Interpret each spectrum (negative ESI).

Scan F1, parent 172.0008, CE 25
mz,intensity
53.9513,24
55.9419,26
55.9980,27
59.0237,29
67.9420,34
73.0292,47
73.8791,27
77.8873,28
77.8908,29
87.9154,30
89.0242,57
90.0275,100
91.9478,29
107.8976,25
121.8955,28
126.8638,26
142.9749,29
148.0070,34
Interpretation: Likely inorganic or metal-containing ion. Eluted at 7.7 min.

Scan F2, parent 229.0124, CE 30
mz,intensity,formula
59.0136,51,C2H3O2-
78.9587,13,O3P-
79.0772,11,
79.8804,11,
87.0449,36,C4H7O2-
98.1008,11,
103.0398,100,C4H7O3-
110.0842,11,
114.9514,12,
151.1562,12,
156.8892,12,
156.9621,14,
158.1185,43,
167.8450,10,
190.2366,14,
196.0182,13,
200.9654,12,
206.9609,10,
Interpretation: Composition C5H10O8P-; not identified further. A better scan would help confirm this. Eluted at 7.7 min.

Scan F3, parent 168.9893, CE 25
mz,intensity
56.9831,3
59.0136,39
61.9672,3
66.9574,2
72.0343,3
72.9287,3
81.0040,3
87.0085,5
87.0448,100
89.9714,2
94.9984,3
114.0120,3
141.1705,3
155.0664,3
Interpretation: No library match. No confident formula. Eluted at 7.7 min.

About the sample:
Organism: Mus musculus
Acquired on: Thermo Scientific Orbitrap Fusion
Study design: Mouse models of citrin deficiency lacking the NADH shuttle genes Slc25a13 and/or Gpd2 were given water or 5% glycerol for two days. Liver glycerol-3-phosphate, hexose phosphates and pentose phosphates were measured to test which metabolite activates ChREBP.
Sample: method: glycerol-3-phosphate analysis with 13C3-G3P standard; treatment: 5% glycerol in drinking water; time: 2 days; material: liver; genotype: Slc25a13 and Gpd2 double knockout
Dataset: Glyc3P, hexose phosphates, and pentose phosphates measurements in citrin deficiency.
